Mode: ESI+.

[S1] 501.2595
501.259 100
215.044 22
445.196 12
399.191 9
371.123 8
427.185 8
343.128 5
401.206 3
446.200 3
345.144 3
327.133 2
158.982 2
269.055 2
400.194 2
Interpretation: Mass differences fit C4H8 to 445.196. Ranked ion formulas (unconfirmed): C27H37N2O7+, score 0.37. Retention time: 4.7 min.

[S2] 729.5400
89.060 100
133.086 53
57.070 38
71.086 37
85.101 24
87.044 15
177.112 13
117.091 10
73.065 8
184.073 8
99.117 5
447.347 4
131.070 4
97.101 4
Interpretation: Best ion formula, uncertain: C37H77O13+. Retention time: 4.7 min.
Ranked candidates for C37H76O13 [M+H]+: CCCCCCCCCCCCCOCCOCCOCCOCCOCCOCCOCCOCCOCCOCCOCCOCCO 0.26; CCCCCCC(CCCCC)COCCOCCOCCOCCOCCOCCOCCOCCOCCOCCOCCOCCO 0.03; none of these 0.71
Peaks: m/z 57.070 C4H9+; m/z 71.086 C5H11+; m/z 73.065 C4H9O+; m/z 85.101 C6H13+; m/z 87.044 C4H7O2+; m/z 89.060 C4H9O2+; m/z 99.117 C7H15+; m/z 117.091 C6H13O2+; m/z 133.086 C6H13O3+; m/z 177.112 C8H17O4+

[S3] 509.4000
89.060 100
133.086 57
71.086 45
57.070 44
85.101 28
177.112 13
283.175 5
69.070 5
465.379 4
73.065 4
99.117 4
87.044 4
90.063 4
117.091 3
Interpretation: Fragments with one fitting formula: 133.086 C6H13O3+, 89.060 C4H9O2+, 85.101 C6H13+, 71.086 C5H11+, 57.070 C4H9+. Often a marker: 133.086 (polyethylene glycol unit), 89.060 (polyethylene glycol unit); isomers are possible. Retention time: 4.7 min.

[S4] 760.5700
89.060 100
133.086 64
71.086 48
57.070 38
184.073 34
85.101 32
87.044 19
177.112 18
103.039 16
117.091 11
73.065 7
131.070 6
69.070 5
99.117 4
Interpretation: Fragments with one fitting formula: 133.086 C6H13O3+, 131.070 C6H11O3+, 117.091 C6H13O2+, 103.039 C4H7O3+, 89.060 C4H9O2+, 87.044 C4H7O2+, 85.101 C6H13+, 73.065 C4H9O+, 71.086 C5H11+, 57.070 C4H9+. Often a marker: 133.086 (polyethylene glycol unit), 89.060 (polyethylene glycol unit); isomers are possible. Retention time: 4.7 min.

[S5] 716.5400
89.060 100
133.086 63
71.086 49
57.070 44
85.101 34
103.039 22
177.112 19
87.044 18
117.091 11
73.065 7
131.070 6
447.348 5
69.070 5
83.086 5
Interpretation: Fragments with one fitting formula: 133.086 C6H13O3+, 131.070 C6H11O3+, 117.091 C6H13O2+, 103.039 C4H7O3+, 89.060 C4H9O2+, 87.044 C4H7O2+, 85.101 C6H13+, 73.065 C4H9O+, 71.086 C5H11+, 57.070 C4H9+. Often a marker: 133.086 (polyethylene glycol unit), 89.060 (polyethylene glycol unit); isomers are possible. Retention time: 4.7 min.

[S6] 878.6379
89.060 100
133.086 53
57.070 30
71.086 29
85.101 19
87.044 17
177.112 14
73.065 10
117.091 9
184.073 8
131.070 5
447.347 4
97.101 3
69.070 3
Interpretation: [M+NH4]+ of C43H88O16; a weak lead is CCCCCCCCCCCCCOCCOCCOCCOCCOCCOCCOCCOCCOCCOCCOCCOCCOCCOCCOCCO or something close to it. Likely class: Organooxygen compounds. Retention time: 4.7 min.
Ranked candidates for C43H88O16 [M+NH4]+: CCCCCCCCCCCCCOCCOCCOCCOCCOCCOCCOCCOCCOCCOCCOCCOCCOCCOCCOCCO 0.28; CC(C)CCCCCCCCCCOCCOCCOCCOCCOCCOCCOCCOCCOCCOCCOCCOCCOCCOCCOCCO 0.07; none of these 0.65
Peaks: m/z 57.070 C4H9+; m/z 71.086 C5H11+; m/z 73.065 C4H9O+; m/z 85.101 C6H13+; m/z 87.044 C4H7O2+; m/z 89.060 C4H9O2+; m/z 117.091 C6H13O2+; m/z 131.070 C6H11O3+; m/z 133.086 C6H13O3+; m/z 177.112 C8H17O4+

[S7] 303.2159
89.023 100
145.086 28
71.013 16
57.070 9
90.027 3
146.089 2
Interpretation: [M+H]+ of C16H30O5; best candidate, uncertain: dibutyl 2-butoxybutanedioate, CCCCOC(=O)CC(OCCCC)C(=O)OCCCC. Retention time: 4.7 min.
Ranked candidates for C16H30O5 [M+H]+: dibutyl 2-butoxybutanedioate, CCCCOC(=O)CC(OCCCC)C(=O)OCCCC 0.60; bis(2-methylpropyl) 2-(2-methylpropoxy)butanedioate, CC(C)COC(=O)CC(OCC(C)C)C(=O)OCC(C)C 0.09; none of these 0.31
Peaks: m/z 57.070 C4H9+; m/z 71.013 C3H3O2+; m/z 89.023 C3H5O3+; m/z 145.086 C7H13O3+ loss of C9H18O2

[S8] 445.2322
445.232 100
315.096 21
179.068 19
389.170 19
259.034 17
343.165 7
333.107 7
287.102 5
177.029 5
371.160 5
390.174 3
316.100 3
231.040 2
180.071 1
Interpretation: [M+Na]+ of C20H39O7P; best candidate, uncertain: dibutyl 2-dibutoxyphosphorylbutanedioate, CCCCOC(=O)CC(C(=O)OCCCC)P(=O)(OCCCC)OCCCC. Likely class: Organic phosphonic acids and derivatives. Retention time: 4.7 min.
Ranked candidates for C20H39O7P [M+Na]+: dibutyl 2-dibutoxyphosphorylbutanedioate, CCCCOC(=O)CC(C(=O)OCCCC)P(=O)(OCCCC)OCCCC 0.54; CC(C)COC(=O)CC(C(=O)OCC(C)C)P(=O)(OCC(C)C)OCC(C)C (in silico) 0.06; none of these 0.40
Peaks: m/z 177.029 C4H11NaO4P+; m/z 179.068 C8H12NaO3+; m/z 231.040 C7H13NaO5P+; m/z 259.034 C8H13NaO6P+ loss of C12H26O; m/z 287.102 C11H21NaO5P+ loss of C9H18O2; m/z 315.096 C12H21NaO6P+ loss of C8H18O; m/z 333.107 C12H23NaO7P+ loss of C8H16; m/z 343.165 C15H29NaO5P+ loss of C5H10O2; m/z 371.160 C16H29NaO6P+ loss of C4H10O; m/z 389.170 C16H31NaO7P+ loss of C4H8; m/z 445.232 C20H39NaO7P+ (precursor)

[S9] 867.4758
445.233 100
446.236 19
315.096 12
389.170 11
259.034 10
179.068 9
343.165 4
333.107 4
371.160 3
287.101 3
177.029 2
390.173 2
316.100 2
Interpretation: Best ion formula, uncertain: C40H78NaO14P2+. Retention time: 4.7 min.
Peaks: m/z 179.068 C8H12NaO3+; m/z 259.034 C8H13NaO6P+; m/z 315.096 C12H21NaO6P+; m/z 343.165 C15H29NaO5P+; m/z 389.170 C16H31NaO7P+; m/z 445.233 C20H39NaO7P+

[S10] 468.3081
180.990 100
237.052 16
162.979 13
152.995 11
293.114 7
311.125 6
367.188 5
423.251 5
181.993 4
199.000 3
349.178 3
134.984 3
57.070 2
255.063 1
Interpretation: Ion C22H47NO7P+, likely [M+NH4]+ of C22H43O7P; structure open. Retention time: 4.7 min.
Peaks: m/z 152.995 C3H6O5P+; m/z 162.979 C4H4O5P+; m/z 180.990 C4H6O6P+; m/z 237.052 C8H14O6P+; m/z 311.125 C12H24O7P+ loss of C10H23N; m/z 367.188 C16H32O7P+ loss of C6H15N; m/z 423.251 C20H40O7P+ loss of C2H7N

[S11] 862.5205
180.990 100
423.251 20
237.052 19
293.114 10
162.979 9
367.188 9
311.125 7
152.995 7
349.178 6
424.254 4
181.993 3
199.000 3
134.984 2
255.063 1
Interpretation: Best ion formula, uncertain: C40H82NO14P2+. Another ion of the same compound would help confirm this. Retention time: 4.7 min.
Peaks: m/z 152.995 C3H6O5P+; m/z 162.979 C4H4O5P+; m/z 180.990 C4H6O6P+; m/z 237.052 C8H14O6P+; m/z 293.114 C12H22O6P+; m/z 311.125 C12H24O7P+; m/z 349.178 C16H30O6P+; m/z 367.188 C16H32O7P+; m/z 423.251 C20H40O7P+

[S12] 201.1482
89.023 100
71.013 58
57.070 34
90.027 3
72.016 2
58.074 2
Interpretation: Ion C11H21O3+, likely [M+H]+ of C11H20O3; structure open. Retention time: 4.7 min.
Ranked candidates for C11H20O3 [M+H]+: octyl 3-oxopropanoate, CCCCCCCCOC(=O)CC=O 0.11; butyl 3-butoxyprop-2-enoate, CCCCOC=CC(=O)OCCCC 0.09; none of these 0.80
Peaks: m/z 57.070 C4H9+ loss of C7H12O3; m/z 71.013 C3H3O2+ loss of C8H18O; m/z 89.023 C3H5O3+ loss of C8H16

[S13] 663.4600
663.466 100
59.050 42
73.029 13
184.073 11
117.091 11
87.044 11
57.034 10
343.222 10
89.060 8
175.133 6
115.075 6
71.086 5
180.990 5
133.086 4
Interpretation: Fragments with one fitting formula: 133.086 C6H13O3+, 117.091 C6H13O2+, 115.075 C6H11O2+, 89.060 C4H9O2+, 87.044 C4H7O2+, 73.029 C3H5O2+, 71.086 C5H11+, 59.050 C3H7O+, 57.034 C3H5O+. Often a marker: 89.060 (polyethylene glycol unit); isomers are possible. Retention time: 4.7 min.

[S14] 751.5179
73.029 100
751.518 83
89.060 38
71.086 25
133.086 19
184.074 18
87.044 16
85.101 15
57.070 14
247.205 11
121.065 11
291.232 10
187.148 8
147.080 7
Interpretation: Best ion formula, uncertain: C37H76NaO13+. Another ion of the same compound would help confirm this. Retention time: 4.7 min.
Peaks: m/z 57.070 C4H9+; m/z 71.086 C5H11+; m/z 73.029 C3H5O2+; m/z 85.101 C6H13+; m/z 87.044 C4H7O2+; m/z 89.060 C4H9O2+; m/z 121.065 C8H9O+; m/z 133.086 C6H13O3+; m/z 147.080 C10H11O+; m/z 184.074 C9H12O4+•; m/z 187.148 C14H19+; m/z 247.205 C17H27O+; m/z 291.232 C19H31O2+; m/z 751.518 C37H76NaO13+ (precursor)

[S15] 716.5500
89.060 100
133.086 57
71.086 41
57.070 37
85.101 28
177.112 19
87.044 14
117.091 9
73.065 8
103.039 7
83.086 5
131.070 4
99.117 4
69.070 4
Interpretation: [M+NH4]+ of C36H74O12; a weak lead is CCCCCCCCCCCCCCOCCOCCOCCOCCOCCOCCOCCOCCOCCOCCOCCO or something close to it. Likely class: Organooxygen compounds. Retention time: 4.7 min.
Ranked candidates for C36H74O12 [M+NH4]+: CCCCCCCCCCCCCCOCCOCCOCCOCCOCCOCCOCCOCCOCCOCCOCCO 0.56; none of these 0.44
Peaks: m/z 57.070 C4H9+; m/z 71.086 C5H11+; m/z 73.065 C4H9O+; m/z 83.086 C6H11+; m/z 85.101 C6H13+; m/z 87.044 C4H7O2+; m/z 89.060 C4H9O2+; m/z 99.117 C7H15+; m/z 103.039 C4H7O3+; m/z 117.091 C6H13O2+; m/z 131.070 C6H11O3+; m/z 133.086 C6H13O3+; m/z 177.112 C8H17O4+

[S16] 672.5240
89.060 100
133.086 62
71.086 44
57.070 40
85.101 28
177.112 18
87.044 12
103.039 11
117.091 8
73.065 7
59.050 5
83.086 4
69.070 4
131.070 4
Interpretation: [M+NH4]+ of C34H70O11; a weak lead is CCCCCCCCCCCCCCOCCOCCOCCOCCOCCOCCOCCOCCOCCOCCO or something close to it. Likely class: Organooxygen compounds. Retention time: 4.8 min.
Ranked candidates for C34H70O11 [M+NH4]+: CCCCCCCCCCCCCCOCCOCCOCCOCCOCCOCCOCCOCCOCCOCCO 0.59; none of these 0.41
Peaks: m/z 57.070 C4H9+; m/z 59.050 C3H7O+; m/z 69.070 C5H9+; m/z 71.086 C5H11+; m/z 73.065 C4H9O+; m/z 83.086 C6H11+; m/z 85.101 C6H13+; m/z 87.044 C4H7O2+; m/z 89.060 C4H9O2+; m/z 103.039 C4H7O3+; m/z 117.091 C6H13O2+; m/z 131.070 C6H11O3+; m/z 133.086 C6H13O3+; m/z 177.112 C8H17O4+

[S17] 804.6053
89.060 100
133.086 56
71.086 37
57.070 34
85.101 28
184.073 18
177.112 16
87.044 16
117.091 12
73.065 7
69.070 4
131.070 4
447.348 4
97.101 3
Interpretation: [M+NH4]+ of C40H82O14; a weak lead is CCCCCCCCCCCCCCOCCOCCOCCOCCOCCOCCOCCOCCOCCOCCOCCOCCOCCO or something close to it. Likely class: Organooxygen compounds. Retention time: 4.8 min.
Ranked candidates for C40H82O14 [M+NH4]+: CCCCCCCCCCCCCCOCCOCCOCCOCCOCCOCCOCCOCCOCCOCCOCCOCCOCCO 0.52; none of these 0.48
Peaks: m/z 57.070 C4H9+; m/z 71.086 C5H11+; m/z 73.065 C4H9O+; m/z 85.101 C6H13+; m/z 87.044 C4H7O2+; m/z 89.060 C4H9O2+; m/z 117.091 C6H13O2+; m/z 133.086 C6H13O3+; m/z 177.112 C8H17O4+; m/z 184.073 C9H12O4+•

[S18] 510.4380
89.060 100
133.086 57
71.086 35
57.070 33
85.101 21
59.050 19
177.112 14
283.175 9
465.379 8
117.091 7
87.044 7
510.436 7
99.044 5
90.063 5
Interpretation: [M+NH4]+ of C27H56O7; a weak lead is CCCCCCCCCCCCCCCOCCOCCOCCOCCOCCOCCO or something close to it. Likely class: Organooxygen compounds. Retention time: 4.8 min.
Ranked candidates for C27H56O7 [M+NH4]+: CCCCCCCCCCCCCCCOCCOCCOCCOCCOCCOCCO 0.62; none of these 0.38
Peaks: m/z 57.070 C4H9+; m/z 59.050 C3H7O+; m/z 71.086 C5H11+; m/z 85.101 C6H13+; m/z 87.044 C4H7O2+; m/z 99.044 C5H7O2+; m/z 117.091 C6H13O2+; m/z 283.175 C12H27O7+; m/z 465.379 C25H53O7+ loss of C2H7N; m/z 510.436 C27H60NO7+ (precursor)

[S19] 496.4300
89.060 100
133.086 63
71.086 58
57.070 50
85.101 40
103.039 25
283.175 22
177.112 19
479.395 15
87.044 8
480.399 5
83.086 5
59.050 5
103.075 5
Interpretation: Fragments with one fitting formula: 133.086 C6H13O3+, 103.039 C4H7O3+, 89.060 C4H9O2+, 87.044 C4H7O2+, 85.101 C6H13+, 83.086 C6H11+, 71.086 C5H11+, 57.070 C4H9+. Often a marker: 133.086 (polyethylene glycol unit), 89.060 (polyethylene glycol unit); isomers are possible. Retention time: 4.8 min.

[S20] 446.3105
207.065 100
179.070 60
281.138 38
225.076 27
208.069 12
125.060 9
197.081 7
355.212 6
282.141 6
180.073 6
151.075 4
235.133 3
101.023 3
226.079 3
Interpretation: Ion C23H44NO7+, likely [M+NH4]+ of C23H40O7; structure open. Retention time: 4.8 min.
Peaks: m/z 125.060 C7H9O2+; m/z 179.070 C10H11O3+; m/z 197.081 C10H13O4+; m/z 207.065 C11H11O4+; m/z 225.076 C11H13O5+

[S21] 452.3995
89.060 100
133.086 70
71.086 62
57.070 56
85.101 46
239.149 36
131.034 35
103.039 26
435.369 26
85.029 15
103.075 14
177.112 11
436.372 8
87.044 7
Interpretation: Fragments with one fitting formula: 133.086 C6H13O3+, 103.075 C5H11O2+, 103.039 C4H7O3+, 89.060 C4H9O2+, 87.044 C4H7O2+, 85.101 C6H13+, 85.029 C4H5O2+, 71.086 C5H11+, 57.070 C4H9+. Often a marker: 133.086 (polyethylene glycol unit), 89.060 (polyethylene glycol unit); isomers are possible. Retention time: 4.8 min.

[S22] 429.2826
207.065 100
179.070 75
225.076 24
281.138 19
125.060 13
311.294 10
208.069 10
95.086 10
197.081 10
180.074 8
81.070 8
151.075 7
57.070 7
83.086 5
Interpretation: Best ion formula, uncertain: C23H41O7+. This scan alone may not settle the call. Retention time: 4.8 min.
Peaks: m/z 57.070 C4H9+; m/z 81.070 C6H9+; m/z 83.086 C6H11+; m/z 95.086 C7H11+; m/z 125.060 C7H9O2+; m/z 151.075 C9H11O2+; m/z 179.070 C10H11O3+; m/z 197.081 C10H13O4+; m/z 207.065 C11H11O4+; m/z 225.076 C11H13O5+; m/z 311.294 C20H39O2+ loss of C3H2O5

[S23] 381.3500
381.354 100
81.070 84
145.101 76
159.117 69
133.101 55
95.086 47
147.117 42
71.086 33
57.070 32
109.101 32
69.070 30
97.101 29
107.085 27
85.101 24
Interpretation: Ion C28H45+, likely [M+H-2H2O]+ of C28H48O2; structure open. Retention time: 4.8 min.
Ranked candidates for C28H48O2 [M+H-2H2O]+: CC(C)C(C)CCC(C)C1CCC2C3C(O)C=C4CC(O)CCC4(C)C3CCC12C 0.10; none of these 0.90
Peaks: m/z 57.070 C4H9+; m/z 69.070 C5H9+; m/z 71.086 C5H11+; m/z 81.070 C6H9+; m/z 85.101 C6H13+; m/z 95.086 C7H11+; m/z 97.101 C7H13+; m/z 107.085 C8H11+; m/z 109.101 C8H13+; m/z 133.101 C10H13+; m/z 145.101 C11H13+; m/z 147.117 C11H15+; m/z 159.117 C12H15+; m/z 381.354 C28H45+ (precursor)

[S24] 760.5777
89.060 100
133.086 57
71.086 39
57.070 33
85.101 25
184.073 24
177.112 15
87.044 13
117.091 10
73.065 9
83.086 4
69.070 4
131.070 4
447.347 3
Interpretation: [M+NH4]+ of C38H78O13; a weak lead is CCCCCCCCCCCCCCOCCOCCOCCOCCOCCOCCOCCOCCOCCOCCOCCOCCO or something close to it. Likely class: Organooxygen compounds. Retention time: 4.9 min.
Ranked candidates for C38H78O13 [M+NH4]+: CCCCCCCCCCCCCCOCCOCCOCCOCCOCCOCCOCCOCCOCCOCCOCCOCCO 0.53; none of these 0.47
Peaks: m/z 57.070 C4H9+; m/z 71.086 C5H11+; m/z 73.065 C4H9O+; m/z 85.101 C6H13+; m/z 87.044 C4H7O2+; m/z 89.060 C4H9O2+; m/z 117.091 C6H13O2+; m/z 133.086 C6H13O3+; m/z 177.112 C8H17O4+; m/z 184.073 C9H12O4+•

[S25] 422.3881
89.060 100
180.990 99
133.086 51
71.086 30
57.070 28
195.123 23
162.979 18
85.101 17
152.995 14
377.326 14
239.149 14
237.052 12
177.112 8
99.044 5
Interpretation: Fragments with one fitting formula: 133.086 C6H13O3+, 99.044 C5H7O2+, 89.060 C4H9O2+, 85.101 C6H13+, 71.086 C5H11+, 57.070 C4H9+. Often a marker: 133.086 (polyethylene glycol unit), 89.060 (polyethylene glycol unit); isomers are possible. Retention time: 4.9 min.

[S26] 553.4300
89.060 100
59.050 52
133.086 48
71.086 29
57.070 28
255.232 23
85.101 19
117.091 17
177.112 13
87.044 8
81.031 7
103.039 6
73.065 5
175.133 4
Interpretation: Ion C29H61O9+, likely [M+H]+ of C29H60O9; structure open. Likely class: Organooxygen compounds. Retention time: 4.9 min.
Ranked candidates for C29H60O9 [M+H]+: CCCCCCCCCCCCCOCCOCCOCCOCCOCCOCCOCCOCCO 0.08; CCCCCCCCCCCCOCC(C)OCCOCCOCCOCCOCCOCCOCCO 0.06; none of these 0.86
Peaks: m/z 57.070 C4H9+; m/z 59.050 C3H7O+; m/z 71.086 C5H11+; m/z 73.065 C4H9O+; m/z 85.101 C6H13+; m/z 87.044 C4H7O2+; m/z 89.060 C4H9O2+; m/z 103.039 C4H7O3+; m/z 117.091 C6H13O2+; m/z 133.086 C6H13O3+; m/z 175.133 C9H19O3+; m/z 177.112 C8H17O4+; m/z 255.232 C16H31O2+

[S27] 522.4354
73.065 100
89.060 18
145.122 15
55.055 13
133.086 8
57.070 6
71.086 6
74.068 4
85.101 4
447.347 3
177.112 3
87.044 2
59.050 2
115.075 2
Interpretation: Best ion formula, uncertain: C28H60NO7+. Another ion of the same compound would help confirm this. Retention time: 4.9 min.
Peaks: m/z 55.055 C4H7+; m/z 57.070 C4H9+; m/z 71.086 C5H11+; m/z 73.065 C4H9O+; m/z 85.101 C6H13+; m/z 145.122 C8H17O2+

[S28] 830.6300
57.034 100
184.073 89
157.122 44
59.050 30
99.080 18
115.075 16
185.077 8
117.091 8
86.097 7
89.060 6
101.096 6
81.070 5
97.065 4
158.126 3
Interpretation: Fragments with one fitting formula: 157.122 C9H17O2+, 117.091 C6H13O2+, 115.075 C6H11O2+, 101.096 C6H13O+, 99.080 C6H11O+, 89.060 C4H9O2+, 86.097 C5H12N+, 59.050 C3H7O+, 57.034 C3H5O+. Retention time: 4.9 min.

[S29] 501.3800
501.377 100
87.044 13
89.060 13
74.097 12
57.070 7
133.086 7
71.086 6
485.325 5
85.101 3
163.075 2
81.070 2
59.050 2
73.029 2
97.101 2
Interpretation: Best ion formula, uncertain: C28H53O7+. This scan alone may not settle the call. Retention time: 4.9 min.
Peaks: m/z 57.070 C4H9+; m/z 59.050 C3H7O+; m/z 71.086 C5H11+; m/z 73.029 C3H5O2+; m/z 81.070 C6H9+; m/z 85.101 C6H13+; m/z 87.044 C4H7O2+; m/z 97.101 C7H13+; m/z 163.075 C10H11O2+; m/z 501.377 C28H53O7+ (precursor)

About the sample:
Sample origin: Homo sapiens
MS platform: Q Exactive
Study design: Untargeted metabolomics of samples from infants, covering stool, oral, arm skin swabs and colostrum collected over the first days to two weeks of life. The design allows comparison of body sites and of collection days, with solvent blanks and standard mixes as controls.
Extract: ethanol-water (9:1)
Method: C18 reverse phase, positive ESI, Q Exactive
Time: day 4
Material: oral cavity swab
MassIVE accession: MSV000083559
